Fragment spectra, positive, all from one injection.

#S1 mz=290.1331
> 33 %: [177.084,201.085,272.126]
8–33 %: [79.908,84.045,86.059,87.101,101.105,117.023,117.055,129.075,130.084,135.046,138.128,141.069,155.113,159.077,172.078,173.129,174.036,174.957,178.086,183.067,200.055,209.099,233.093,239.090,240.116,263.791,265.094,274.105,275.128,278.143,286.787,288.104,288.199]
Small ions: 138.128 C9H16N+, 101.105 C5H13N2+, 86.059 C4H8NO+, 84.045 C4H6NO+. Retention time: 85 s.

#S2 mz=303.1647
> 33 %: [86.097 [C5H12N+],143.116 [C7H15N2O+ loss of C5H8N2O4],171.111 [C8H15N2O2+ loss of C4H8N2O3],183.111 [C9H15N2O2+ loss of C3H8N2O3],200.137 [C9H18N3O2+ loss of C3H5NO3],228.134 [C10H18N3O3+ loss of C2H5NO2],303.168]
8–33 %: [84.043 [C4H6NO+],84.079 [C5H10N+],87.059,87.101,115.023,127.050 [C5H7N2O2+ loss of C7H16N2O3],137.062,141.103 [C7H13N2O+ loss of C5H10N2O4],144.122,145.047,147.111 [C6H15N2O2+ loss of C6H8N2O3],153.099,166.086 [C9H12NO2+ loss of C3H11N3O3],166.111,172.095 [C8H14NO3+ loss of C4H9N3O2],173.124,200.105,201.134,203.102 [C8H15N2O4+ loss of C4H8N2O],227.101 [C10H15N2O4+ loss of C2H8N2O],231.025,239.126,269.115,275.263,283.173,285.275,286.137 [C12H20N3O5+ loss of NH3],289.160,301.205]
Tentative composition C12H23N4O5+. Retention time: 85 s.

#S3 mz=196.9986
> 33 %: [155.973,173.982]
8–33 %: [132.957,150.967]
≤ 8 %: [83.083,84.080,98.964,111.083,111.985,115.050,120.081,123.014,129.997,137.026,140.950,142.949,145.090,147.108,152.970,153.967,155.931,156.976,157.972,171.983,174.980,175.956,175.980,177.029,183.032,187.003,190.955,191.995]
Likely inorganic or metal-containing ion. Retention time: 86 s.

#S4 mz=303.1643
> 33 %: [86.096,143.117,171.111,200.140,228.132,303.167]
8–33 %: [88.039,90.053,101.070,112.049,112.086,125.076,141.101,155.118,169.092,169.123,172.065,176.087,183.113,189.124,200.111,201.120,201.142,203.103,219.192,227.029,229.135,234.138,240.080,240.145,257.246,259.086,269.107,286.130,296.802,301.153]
Precursor loses C2H5NO2 to 228.132. Small ions: 101.070 C4H9N2O+, 90.053 C3H8NO2+, 88.039 C3H6NO2+, 86.096 C5H12N+. Retention time: 86 s.

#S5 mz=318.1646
> 33 %: [157.133 [C8H17N2O+ loss of C5H7NO5],185.126 [C9H17N2O2+ loss of C4H7NO4],189.120 [C8H17N2O3+ loss of C5H7NO3],229.122,316.190,318.160 [C13H24N3O6+ precursor]]
8–33 %: [84.046 [C4H6NO+],84.079 [C5H10N+],86.097 [C5H12N+],101.069 [C4H9N2O+],102.051,120.078,126.087,127.054 [C10H7+ loss of C3H17N3O6],130.085 [C6H12NO2+ loss of C7H12N2O4],131.083 [C10H11+ loss of C3H13N3O6],133.058 [C4H9N2O3+ loss of C9H15NO3],134.043 [C4H8NO4+ loss of C9H16N2O2],136.064,143.117 [C7H15N2O+ loss of C6H9NO5],146.070 [C8H8N3+ loss of C5H16O6],158.063,162.056,173.092 [C7H13N2O3+ loss of C6H11NO3],200.095,201.084 [C8H13N2O4+ loss of C5H11NO2],236.146 [C10H22NO5+ loss of C3H2N2O],244.159,264.095,274.780,278.998,294.002,299.127,299.680,307.173,310.117]
Ion C13H24N3O6+, likely [M+H]+ of C13H23N3O6; structure open. This scan alone may not settle the call. Retention time: 86 s.

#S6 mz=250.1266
> 33 %: [126.055 [C6H8NO2+ loss of C4H12O4],186.072,204.084 [C8H14NO5+ loss of C2H6O],250.126 [C10H20NO6+ precursor]]
8–33 %: [84.044 [C4H6NO+ loss of C6H14O5],127.056,137.045,138.056,144.062,168.063 [C8H10NO3+ loss of C2H10O3]]
≤ 8 %: [84.079 [C5H10N+ loss of C5H10O6],85.082,86.095 [C5H12N+ loss of C5H8O6],98.095 [C6H12N+ loss of C4H8O6],100.060,108.043 [C6H6NO+ loss of C4H14O5],112.050,114.052 [C5H8NO2+ loss of C5H12O4],115.038 [C5H7O3+ loss of C5H13NO3],115.067,127.041,130.085 [C6H12NO2+ loss of C4H8O4],136.060 [C4H10NO4+ loss of C6H10O2],139.122,147.111,158.975,158.998,179.040,185.105,189.120,205.087,207.019,209.033,226.117,232.106,238.070]
[M+H]+ of C10H19NO6; best candidate, uncertain: CCOC1OC(CO)C(O)C(O)C1NC(C)=O. Class: Organooxygen compounds. Retention time: 87 s.
Structure candidates for C10H19NO6 [M+H]+, most likely first: CCOC1OC(CO)C(O)C(O)C1NC(C)=O (0.59); something else (0.41)

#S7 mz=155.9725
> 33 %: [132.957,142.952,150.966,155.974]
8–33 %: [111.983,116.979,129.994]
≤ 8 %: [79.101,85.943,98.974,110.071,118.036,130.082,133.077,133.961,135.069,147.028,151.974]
Likely inorganic or metal-containing ion. Retention time: 87 s.

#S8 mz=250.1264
> 33 %: [126.053 [C6H8NO2+ loss of C4H12O4],186.073 [C8H12NO4+ loss of C2H8O2],204.085 [C8H14NO5+ loss of C2H6O]]
8–33 %: [138.053 [C7H8NO2+ loss of C3H12O4],144.065 [C6H10NO3+ loss of C4H10O3],205.088,250.126 [C10H20NO6+ precursor]]
≤ 8 %: [84.044,86.095,96.043,97.028,98.058,122.063,127.038,127.053,150.050,168.067,175.115,187.076]
[M+H]+ of C10H19NO6; best candidate, uncertain: CCOC1OC(CO)C(O)C(O)C1NC(C)=O. Class: Organooxygen compounds. Retention time: 88 s.
Structure candidates for C10H19NO6 [M+H]+, most likely first: CCOC1OC(CO)C(O)C(O)C1NC(C)=O (0.62); something else (0.38)

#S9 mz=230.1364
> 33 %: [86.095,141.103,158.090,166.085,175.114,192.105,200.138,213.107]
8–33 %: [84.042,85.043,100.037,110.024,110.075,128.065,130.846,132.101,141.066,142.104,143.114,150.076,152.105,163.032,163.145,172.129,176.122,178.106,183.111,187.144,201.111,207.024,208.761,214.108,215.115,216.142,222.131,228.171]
Tentative composition C11H20NO4+. This scan alone may not settle the call. Some main peaks are unassigned, so the spectrum may be mixed. Retention time: 88 s.

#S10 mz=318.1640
> 33 %: [84.081 [C5H10N+],86.095 [C5H12N+],157.133 [C8H17N2O+ loss of C5H7NO5],185.126 [C9H17N2O2+ loss of C4H7NO4],201.088,316.179,316.199,318.167 [C13H24N3O6+ precursor]]
8–33 %: [96.079 [C6H10N+],118.084 [C5H12NO2+],123.057,129.102 [C6H13N2O+ loss of C7H11NO5],130.090,134.045 [C4H8NO4+ loss of C9H16N2O2],143.116 [C7H15N2O+ loss of C6H9NO5],155.083 [C12H11+ loss of CH13N3O6],156.079 [C11H10N+ loss of C2H14N2O6],173.092 [C7H13N2O3+ loss of C6H11NO3],175.116,183.073,185.101,186.131,189.099 [C11H13N2O+ loss of C2H11NO5],189.117,190.123 [C12H16NO+ loss of CH8N2O5],195.090,206.050,229.117 [C10H17N2O4+ loss of C3H7NO2],232.002,247.131,251.087,255.130 [C12H19N2O4+ loss of CH5NO2],270.104 [C11H16N3O5+ loss of C2H8O],294.727,299.063,316.146]
Ion C13H24N3O6+, likely [M+H]+ of C13H23N3O6; structure open. This scan alone may not settle the call. Retention time: 88 s.

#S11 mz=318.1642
> 33 %: [86.096 [C5H12N+],102.053 [C4H8NO2+],118.086 [C5H12NO2+],157.131 [C8H17N2O+ loss of C5H7NO5],173.091 [C7H13N2O3+ loss of C6H11NO3],189.122 [C8H17N2O3+ loss of C5H7NO3],201.086 [C8H13N2O4+ loss of C5H11NO2],318.160 [C13H24N3O6+ precursor]]
8–33 %: [84.045 [C4H6NO+],84.078 [C5H10N+],116.068 [C5H10NO2+],128.104,134.042 [C4H8NO4+ loss of C9H16N2O2],152.027,155.075,156.065 [C7H10NO3+ loss of C6H14N2O3],158.135,175.112 [C12H15O+ loss of CH9N3O5],183.109,184.089,185.122,202.081 [C7H12N3O4+ loss of C6H12O2],215.138 [C10H19N2O3+ loss of C3H5NO3],229.112,236.150,247.118 [C11H19O6+ loss of C2H5N3],249.146,270.105 [C11H16N3O5+ loss of C2H8O],299.674,299.690,300.185,307.069,307.095,307.674,316.089,316.186]
Ion C13H24N3O6+, likely [M+H]+ of C13H23N3O6; structure open. This scan alone may not settle the call. Retention time: 89 s.

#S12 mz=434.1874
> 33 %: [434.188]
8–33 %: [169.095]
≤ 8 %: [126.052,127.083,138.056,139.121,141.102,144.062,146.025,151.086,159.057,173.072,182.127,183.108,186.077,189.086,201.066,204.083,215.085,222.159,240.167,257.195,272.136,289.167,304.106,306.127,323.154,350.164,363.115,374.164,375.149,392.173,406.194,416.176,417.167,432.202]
Precursor loses H2O to 416.176, C2H2O to 392.173, C2H4O2 to 374.164, C6H10O5 to 272.136. Tentative formulas, best first: C19H29N3NaO7+ (score 0.37, explains 92%). Retention time: 90 s.

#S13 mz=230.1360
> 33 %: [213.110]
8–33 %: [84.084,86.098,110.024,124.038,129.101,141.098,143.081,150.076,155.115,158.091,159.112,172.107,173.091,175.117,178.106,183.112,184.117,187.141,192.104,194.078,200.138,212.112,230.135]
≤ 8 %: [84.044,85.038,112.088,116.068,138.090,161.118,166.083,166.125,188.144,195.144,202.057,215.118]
Tentative composition C11H20NO4+. This scan alone may not settle the call. Retention time: 90 s.

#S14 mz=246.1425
> 33 %: [143.116 [C7H15N2O+ loss of C3H5NO3],171.111 [C8H15N2O2+ loss of C2H5NO2]]
8–33 %: [84.081 [C5H10N+ loss of C5H10N2O4],86.096 [C5H12N+ loss of C5H8N2O4],110.068,116.068,129.099 [C6H13N2O+ loss of C4H7NO3],132.063 [C5H10NO3+ loss of C5H10N2O],136.073,147.112 [C6H15N2O2+ loss of C4H5NO2],172.116,183.115,227.098,228.103,246.143 [C10H20N3O4+ precursor]]
≤ 8 %: [87.099,151.082,158.994,159.118,160.084 [C9H10N3+ loss of CH10O4],169.052,184.078,185.164,187.139,198.094,201.117,202.179,204.133 [C8H18N3O3+ loss of C2H2O],209.124,220.937,228.147,229.058,232.117,233.090,234.983,236.134]
Ion C10H20N3O4+, likely [M+H]+ of C10H19N3O4; structure open. This scan alone may not settle the call. Retention time: 90 s.
Structure candidates for C10H19N3O4 [M+H]+, most likely first: Asparaginyl-Isoleucine, CCC(C)C(NC(=O)C(N)CC(N)=O)C(=O)O (0.17); Gly-Leu-Gly, CC(C)CC(NC(=O)CN)C(=O)NCC(=O)O (0.08); something else (0.75)

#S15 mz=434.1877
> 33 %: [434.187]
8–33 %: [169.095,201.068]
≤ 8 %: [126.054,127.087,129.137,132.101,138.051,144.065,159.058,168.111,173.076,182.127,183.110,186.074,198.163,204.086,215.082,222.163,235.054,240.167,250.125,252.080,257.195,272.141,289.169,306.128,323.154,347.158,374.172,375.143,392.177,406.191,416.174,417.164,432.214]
Precursor loses H2O to 416.174, CO to 406.191, C2H2O to 392.177. Small ions: 129.137 C7H17N2+. Retention time: 91 s.

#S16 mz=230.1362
> 33 %: [86.095 [C5H12N+ loss of C6H8O4],213.109 [C11H17O4+ loss of NH3]]
8–33 %: [84.082,87.053,116.068 [C5H10NO2+ loss of C6H10O2],129.098,141.101,158.091,159.109,164.112,166.084 [C9H12NO2+ loss of C2H8O2],173.089,175.116,178.106 [C7H16NO4+ loss of C4H4],183.113,192.102,198.091,200.140,201.119,215.112,215.137,230.135 [C11H20NO4+ precursor]]
≤ 8 %: [84.043 [C4H6NO+ loss of C7H14O3],98.025,110.024 [C5H4NO2+ loss of C6H16O2],112.086,115.084,124.040 [C6H6NO2+ loss of C5H14O2],147.114,167.090,169.099,187.142,197.108,214.110,218.791,221.136]
Tentative composition C11H20NO4+. This scan alone may not settle the call. Retention time: 91 s.

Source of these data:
Source: Mus musculus
Instrument: maXis
Run details: strain: C57Bl/6; time: 6 months; treatment: normal chow diet; antibiotics: none; material: feces; extract: ethanol-water (9:1); method: reverse phase C18, ESI positive, maXis Impact HD; genotype: wild type
Dataset: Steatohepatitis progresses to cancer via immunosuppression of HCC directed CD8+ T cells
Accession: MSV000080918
